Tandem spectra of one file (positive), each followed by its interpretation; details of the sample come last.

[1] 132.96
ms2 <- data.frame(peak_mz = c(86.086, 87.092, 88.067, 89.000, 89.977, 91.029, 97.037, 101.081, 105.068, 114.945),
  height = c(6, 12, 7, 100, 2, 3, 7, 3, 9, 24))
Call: Reads as inorganic or metal-containing ion. This scan alone may not settle the call. tR 392 s.

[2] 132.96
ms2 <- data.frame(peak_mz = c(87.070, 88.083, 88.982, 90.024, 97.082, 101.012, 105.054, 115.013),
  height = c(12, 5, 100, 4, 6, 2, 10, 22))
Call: Reads as inorganic or metal-containing ion. This scan alone may not settle the call. tR 383 s.

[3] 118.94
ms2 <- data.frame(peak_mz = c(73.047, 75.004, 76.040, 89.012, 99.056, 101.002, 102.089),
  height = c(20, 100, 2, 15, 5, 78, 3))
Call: Reads as inorganic or metal-containing ion. This scan alone may not settle the call. tR 392 s.

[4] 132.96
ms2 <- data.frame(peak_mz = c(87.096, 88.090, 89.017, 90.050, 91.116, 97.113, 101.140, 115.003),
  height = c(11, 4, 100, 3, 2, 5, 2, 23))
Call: Reads as inorganic or metal-containing ion. This scan alone may not settle the call. tR 389 s.

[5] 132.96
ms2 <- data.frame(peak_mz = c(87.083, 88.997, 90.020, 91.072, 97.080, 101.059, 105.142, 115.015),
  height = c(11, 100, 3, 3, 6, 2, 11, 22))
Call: Reads as inorganic or metal-containing ion. This scan alone may not settle the call. tR 382 s.

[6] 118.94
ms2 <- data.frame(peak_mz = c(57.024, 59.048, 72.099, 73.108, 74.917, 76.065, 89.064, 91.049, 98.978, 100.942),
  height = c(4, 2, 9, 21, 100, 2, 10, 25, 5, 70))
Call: Reads as inorganic or metal-containing ion. tR 386 s.

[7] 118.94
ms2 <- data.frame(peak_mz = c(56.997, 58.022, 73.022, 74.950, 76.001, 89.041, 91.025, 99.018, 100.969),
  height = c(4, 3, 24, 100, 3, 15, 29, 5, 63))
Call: Reads as inorganic or metal-containing ion. This scan alone may not settle the call. tR 390 s.

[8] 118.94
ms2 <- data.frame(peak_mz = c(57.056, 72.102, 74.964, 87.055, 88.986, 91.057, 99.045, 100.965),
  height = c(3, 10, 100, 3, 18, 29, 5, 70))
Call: Reads as inorganic or metal-containing ion. tR 383 s.

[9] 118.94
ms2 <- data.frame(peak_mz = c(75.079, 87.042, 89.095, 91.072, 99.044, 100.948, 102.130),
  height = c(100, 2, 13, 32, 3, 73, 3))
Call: Reads as inorganic or metal-containing ion. This scan alone may not settle the call. tR 389 s.

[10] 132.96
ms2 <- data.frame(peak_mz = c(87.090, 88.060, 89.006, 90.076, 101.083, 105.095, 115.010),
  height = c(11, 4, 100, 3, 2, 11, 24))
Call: Reads as inorganic or metal-containing ion. This scan alone may not settle the call. tR 388 s.

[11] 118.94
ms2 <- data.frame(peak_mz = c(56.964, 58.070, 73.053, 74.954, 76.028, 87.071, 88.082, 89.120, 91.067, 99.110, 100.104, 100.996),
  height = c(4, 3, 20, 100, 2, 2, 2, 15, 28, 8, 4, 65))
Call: Reads as inorganic or metal-containing ion. This scan alone may not settle the call. tR 384 s.

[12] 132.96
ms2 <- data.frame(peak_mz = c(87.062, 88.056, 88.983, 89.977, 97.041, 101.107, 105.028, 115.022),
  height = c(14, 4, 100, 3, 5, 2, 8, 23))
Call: Reads as inorganic or metal-containing ion. This scan alone may not settle the call. tR 386 s.

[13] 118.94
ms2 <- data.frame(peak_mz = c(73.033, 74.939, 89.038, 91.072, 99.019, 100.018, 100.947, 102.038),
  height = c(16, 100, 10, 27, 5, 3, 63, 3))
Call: Reads as inorganic or metal-containing ion. This scan alone may not settle the call. tR 391 s.

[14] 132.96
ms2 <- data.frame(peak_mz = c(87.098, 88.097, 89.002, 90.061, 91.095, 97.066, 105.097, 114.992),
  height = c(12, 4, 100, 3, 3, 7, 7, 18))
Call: Reads as inorganic or metal-containing ion. This scan alone may not settle the call. tR 387 s.

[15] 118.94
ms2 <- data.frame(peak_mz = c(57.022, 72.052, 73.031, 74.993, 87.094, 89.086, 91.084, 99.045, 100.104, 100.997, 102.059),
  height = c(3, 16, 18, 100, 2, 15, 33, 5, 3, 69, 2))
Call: Reads as inorganic or metal-containing ion. This scan alone may not settle the call. tR 385 s.

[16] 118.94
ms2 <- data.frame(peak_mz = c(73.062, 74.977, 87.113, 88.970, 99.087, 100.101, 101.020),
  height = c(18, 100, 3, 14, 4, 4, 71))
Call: Reads as inorganic or metal-containing ion. This scan alone may not settle the call. tR 387 s.

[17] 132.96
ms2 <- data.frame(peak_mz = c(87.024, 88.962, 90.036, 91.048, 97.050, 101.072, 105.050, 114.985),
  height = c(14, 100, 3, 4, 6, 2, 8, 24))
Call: Reads as inorganic or metal-containing ion. This scan alone may not settle the call. tR 384 s.

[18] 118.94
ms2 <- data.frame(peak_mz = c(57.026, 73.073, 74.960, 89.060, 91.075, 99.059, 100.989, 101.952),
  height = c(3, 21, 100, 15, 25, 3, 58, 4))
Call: Reads as inorganic or metal-containing ion. This scan alone may not settle the call. tR 388 s.

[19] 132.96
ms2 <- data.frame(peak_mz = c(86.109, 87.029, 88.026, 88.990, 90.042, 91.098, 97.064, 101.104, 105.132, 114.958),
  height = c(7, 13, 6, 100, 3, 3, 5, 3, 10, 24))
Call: Reads as inorganic or metal-containing ion. This scan alone may not settle the call. tR 390 s.

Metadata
Instrument: LTQ Orbitrap Velos (Thermo Scientific)
Sample metadata: run type: pooled QC
Data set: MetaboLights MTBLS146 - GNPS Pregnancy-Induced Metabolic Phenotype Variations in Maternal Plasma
